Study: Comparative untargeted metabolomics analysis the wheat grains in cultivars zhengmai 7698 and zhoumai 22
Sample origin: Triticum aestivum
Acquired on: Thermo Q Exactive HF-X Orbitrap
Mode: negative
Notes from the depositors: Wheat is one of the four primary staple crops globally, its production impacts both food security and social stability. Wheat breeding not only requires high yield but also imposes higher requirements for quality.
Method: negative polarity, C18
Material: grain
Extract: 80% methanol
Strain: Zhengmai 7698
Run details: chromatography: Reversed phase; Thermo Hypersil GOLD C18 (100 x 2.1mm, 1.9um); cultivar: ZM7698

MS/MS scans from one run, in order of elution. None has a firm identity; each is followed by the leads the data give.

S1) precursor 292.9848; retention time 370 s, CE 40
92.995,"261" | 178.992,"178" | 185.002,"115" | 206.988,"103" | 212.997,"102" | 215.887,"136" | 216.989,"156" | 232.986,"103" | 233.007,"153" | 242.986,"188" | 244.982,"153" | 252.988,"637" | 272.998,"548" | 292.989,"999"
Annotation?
No confident formula. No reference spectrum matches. The spectrum may be mixed.

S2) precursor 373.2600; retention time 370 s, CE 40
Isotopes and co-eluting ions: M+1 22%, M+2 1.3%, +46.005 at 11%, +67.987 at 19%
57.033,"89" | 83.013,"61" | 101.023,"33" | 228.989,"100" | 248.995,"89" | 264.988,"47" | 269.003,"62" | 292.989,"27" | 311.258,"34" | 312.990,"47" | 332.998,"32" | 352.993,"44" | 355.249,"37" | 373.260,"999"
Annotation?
No confident formula. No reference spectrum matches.

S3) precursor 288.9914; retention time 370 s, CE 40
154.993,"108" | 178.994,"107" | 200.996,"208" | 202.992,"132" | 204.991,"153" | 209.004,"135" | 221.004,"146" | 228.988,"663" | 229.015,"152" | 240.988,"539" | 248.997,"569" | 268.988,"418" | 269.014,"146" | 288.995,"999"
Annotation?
Likely copper adduct ion: CuC12H11O3Na-. The spectrum may be mixed.

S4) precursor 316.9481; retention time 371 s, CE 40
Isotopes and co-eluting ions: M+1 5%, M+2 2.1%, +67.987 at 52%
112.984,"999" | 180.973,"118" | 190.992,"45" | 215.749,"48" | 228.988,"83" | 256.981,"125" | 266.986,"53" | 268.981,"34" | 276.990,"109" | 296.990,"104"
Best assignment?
Likely salt cluster ion: C5HO6F6Na2-.

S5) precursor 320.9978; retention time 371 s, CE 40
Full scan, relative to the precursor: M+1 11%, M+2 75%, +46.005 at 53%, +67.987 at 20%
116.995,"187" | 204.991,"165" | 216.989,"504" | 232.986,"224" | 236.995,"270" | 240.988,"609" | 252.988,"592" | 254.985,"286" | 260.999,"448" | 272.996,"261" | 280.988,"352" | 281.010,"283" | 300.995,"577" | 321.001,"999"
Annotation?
Likely metal adduct ion.

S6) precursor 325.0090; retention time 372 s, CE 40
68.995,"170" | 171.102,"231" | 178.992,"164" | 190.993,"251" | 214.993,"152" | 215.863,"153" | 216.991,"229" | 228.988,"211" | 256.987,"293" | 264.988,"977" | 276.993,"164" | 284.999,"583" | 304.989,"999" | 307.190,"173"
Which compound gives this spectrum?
No confident formula. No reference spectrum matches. The spectrum may be mixed.

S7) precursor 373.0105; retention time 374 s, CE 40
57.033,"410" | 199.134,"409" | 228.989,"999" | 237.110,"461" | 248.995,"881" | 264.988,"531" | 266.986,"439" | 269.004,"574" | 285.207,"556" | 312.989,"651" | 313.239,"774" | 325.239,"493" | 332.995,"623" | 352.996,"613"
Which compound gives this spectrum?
No confident formula. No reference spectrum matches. The spectrum may be mixed.

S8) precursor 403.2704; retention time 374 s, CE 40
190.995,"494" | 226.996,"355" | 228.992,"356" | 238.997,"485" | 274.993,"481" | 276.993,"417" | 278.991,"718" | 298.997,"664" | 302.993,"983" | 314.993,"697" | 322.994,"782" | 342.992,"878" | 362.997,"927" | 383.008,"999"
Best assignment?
Tentative composition C21H39O7-. This ion alone may not settle the call. Some main peaks are unassigned, so the spectrum may be mixed. The spectrum may be mixed.

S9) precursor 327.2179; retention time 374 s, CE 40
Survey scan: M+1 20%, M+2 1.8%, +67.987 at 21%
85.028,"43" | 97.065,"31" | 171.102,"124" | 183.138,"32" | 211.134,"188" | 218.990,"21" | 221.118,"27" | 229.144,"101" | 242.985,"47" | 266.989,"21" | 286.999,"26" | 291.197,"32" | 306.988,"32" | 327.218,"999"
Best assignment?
No confident formula. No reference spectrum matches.

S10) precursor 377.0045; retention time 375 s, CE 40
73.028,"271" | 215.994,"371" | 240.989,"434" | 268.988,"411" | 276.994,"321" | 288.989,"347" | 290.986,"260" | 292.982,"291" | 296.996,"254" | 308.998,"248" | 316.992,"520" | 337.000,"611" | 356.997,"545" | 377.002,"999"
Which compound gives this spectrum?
Mass differences fit HF to 356.997. No confident formula. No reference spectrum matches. The spectrum may be mixed.

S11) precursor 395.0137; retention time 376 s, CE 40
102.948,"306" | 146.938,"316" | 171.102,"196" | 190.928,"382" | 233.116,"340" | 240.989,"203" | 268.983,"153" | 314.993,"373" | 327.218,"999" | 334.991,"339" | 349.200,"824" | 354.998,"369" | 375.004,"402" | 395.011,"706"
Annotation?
Mass differences fit HF to 375.004, C2H4O2 to 334.991. No confident formula. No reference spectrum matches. The spectrum may be mixed.

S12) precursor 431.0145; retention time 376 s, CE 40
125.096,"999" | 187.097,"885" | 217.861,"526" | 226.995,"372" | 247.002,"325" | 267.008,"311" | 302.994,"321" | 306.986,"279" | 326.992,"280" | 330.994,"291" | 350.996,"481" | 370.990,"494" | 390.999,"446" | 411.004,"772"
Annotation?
Mass differences fit HF to 411.004, C2H4O2 to 370.990. No confident formula. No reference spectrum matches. The spectrum may be mixed.

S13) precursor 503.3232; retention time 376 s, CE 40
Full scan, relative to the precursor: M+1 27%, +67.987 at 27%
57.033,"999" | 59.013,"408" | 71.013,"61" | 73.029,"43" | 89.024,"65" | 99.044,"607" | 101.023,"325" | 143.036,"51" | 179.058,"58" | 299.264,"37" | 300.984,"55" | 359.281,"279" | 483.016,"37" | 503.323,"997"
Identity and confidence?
Tentative formulas, best first: C27H43N4O5-, score 0.14. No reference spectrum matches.

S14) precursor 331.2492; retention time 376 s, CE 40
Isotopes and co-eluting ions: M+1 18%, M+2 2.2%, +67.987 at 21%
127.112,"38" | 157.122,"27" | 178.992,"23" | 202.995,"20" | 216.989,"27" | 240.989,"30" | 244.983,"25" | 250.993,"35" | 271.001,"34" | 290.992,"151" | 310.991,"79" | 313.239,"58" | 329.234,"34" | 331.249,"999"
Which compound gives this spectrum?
No confident formula. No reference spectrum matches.

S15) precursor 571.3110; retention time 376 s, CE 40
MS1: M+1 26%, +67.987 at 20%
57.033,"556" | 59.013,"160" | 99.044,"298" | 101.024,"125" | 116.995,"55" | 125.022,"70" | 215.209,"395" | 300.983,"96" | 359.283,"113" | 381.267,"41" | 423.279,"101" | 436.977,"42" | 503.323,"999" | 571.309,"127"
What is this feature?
Tentative composition C27H48NaO11-. This ion alone may not settle the call.

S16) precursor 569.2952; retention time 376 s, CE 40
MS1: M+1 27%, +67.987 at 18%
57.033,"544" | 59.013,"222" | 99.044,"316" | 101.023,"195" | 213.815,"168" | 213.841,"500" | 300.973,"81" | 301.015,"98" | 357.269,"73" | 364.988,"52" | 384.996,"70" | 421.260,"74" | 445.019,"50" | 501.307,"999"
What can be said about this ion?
Tentative composition C27H46NaO11-. This ion alone may not settle the call.

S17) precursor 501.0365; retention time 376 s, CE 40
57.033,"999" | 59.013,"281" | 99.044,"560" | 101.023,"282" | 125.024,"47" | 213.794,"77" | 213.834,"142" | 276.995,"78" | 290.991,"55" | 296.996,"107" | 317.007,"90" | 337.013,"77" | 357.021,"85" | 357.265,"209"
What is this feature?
No confident formula. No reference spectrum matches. The spectrum may be mixed.

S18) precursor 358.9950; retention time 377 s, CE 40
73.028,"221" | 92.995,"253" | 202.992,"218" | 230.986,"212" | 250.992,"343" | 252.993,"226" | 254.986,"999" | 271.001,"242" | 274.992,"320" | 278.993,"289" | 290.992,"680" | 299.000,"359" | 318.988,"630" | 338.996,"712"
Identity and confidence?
No confident formula. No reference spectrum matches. The spectrum may be mixed.

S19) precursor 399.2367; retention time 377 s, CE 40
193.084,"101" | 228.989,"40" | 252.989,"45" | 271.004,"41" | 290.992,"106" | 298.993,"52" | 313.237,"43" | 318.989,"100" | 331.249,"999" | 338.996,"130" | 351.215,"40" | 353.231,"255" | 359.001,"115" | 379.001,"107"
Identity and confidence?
Tentative composition C19H36NaO7-. This ion alone may not settle the call. The spectrum may be mixed.

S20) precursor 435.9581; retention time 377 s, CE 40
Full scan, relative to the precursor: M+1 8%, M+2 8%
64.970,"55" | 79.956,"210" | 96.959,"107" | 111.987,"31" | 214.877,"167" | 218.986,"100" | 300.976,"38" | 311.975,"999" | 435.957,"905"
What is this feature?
Likely inorganic or metal-containing ion.

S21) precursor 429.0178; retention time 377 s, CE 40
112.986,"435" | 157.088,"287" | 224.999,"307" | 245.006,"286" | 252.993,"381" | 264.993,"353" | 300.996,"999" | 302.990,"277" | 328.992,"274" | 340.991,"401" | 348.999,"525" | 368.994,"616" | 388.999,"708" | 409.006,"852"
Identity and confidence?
Mass differences fit C2H4O2 to 368.994. No confident formula. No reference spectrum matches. The spectrum may be mixed.

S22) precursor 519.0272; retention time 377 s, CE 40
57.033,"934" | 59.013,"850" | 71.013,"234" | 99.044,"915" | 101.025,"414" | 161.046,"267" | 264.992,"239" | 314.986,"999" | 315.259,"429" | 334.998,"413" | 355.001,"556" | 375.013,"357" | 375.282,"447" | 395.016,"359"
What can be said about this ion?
No confident formula. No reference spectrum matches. The spectrum may be mixed.

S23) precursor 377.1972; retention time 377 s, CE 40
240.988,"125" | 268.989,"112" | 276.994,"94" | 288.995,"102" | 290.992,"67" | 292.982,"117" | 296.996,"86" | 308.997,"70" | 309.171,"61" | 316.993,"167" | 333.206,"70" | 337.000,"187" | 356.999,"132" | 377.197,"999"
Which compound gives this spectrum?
Mass differences fit CO2 to 333.206. No confident formula. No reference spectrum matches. The spectrum may be mixed.

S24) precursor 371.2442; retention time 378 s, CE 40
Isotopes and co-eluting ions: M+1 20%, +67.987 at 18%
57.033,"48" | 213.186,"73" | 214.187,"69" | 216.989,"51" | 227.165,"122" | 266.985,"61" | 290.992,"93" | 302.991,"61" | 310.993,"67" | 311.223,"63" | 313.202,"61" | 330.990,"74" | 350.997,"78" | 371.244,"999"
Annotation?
No confident formula. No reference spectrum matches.

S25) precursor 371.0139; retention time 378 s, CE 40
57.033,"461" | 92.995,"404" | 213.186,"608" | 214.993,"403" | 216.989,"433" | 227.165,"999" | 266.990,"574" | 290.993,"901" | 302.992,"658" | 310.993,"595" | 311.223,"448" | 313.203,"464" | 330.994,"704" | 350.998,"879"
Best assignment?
No confident formula. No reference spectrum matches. The spectrum may be mixed.

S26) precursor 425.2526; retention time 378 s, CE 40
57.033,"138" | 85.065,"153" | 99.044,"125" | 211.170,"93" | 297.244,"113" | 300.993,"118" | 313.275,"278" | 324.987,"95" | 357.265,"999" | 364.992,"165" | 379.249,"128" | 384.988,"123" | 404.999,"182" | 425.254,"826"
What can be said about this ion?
No confident formula. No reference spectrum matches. The spectrum may be mixed.

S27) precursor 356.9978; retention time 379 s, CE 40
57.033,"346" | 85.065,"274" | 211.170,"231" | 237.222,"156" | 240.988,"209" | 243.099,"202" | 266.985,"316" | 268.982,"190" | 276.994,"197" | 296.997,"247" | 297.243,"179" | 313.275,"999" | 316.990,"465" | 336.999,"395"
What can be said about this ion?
No confident formula. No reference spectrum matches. The spectrum may be mixed.

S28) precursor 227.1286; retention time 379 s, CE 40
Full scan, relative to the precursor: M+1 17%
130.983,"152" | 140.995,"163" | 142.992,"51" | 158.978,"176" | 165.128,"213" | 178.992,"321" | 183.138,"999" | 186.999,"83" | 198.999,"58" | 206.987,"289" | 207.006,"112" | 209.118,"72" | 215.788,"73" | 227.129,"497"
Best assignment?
Likely formula C12H20O4 ([M-H]-, ion C12H19O4-).

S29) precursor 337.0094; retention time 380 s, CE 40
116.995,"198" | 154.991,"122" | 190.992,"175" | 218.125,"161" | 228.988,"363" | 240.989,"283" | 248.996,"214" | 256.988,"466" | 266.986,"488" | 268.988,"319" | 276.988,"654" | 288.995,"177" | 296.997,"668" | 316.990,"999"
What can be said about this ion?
Likely metal adduct ion. The spectrum may be mixed.
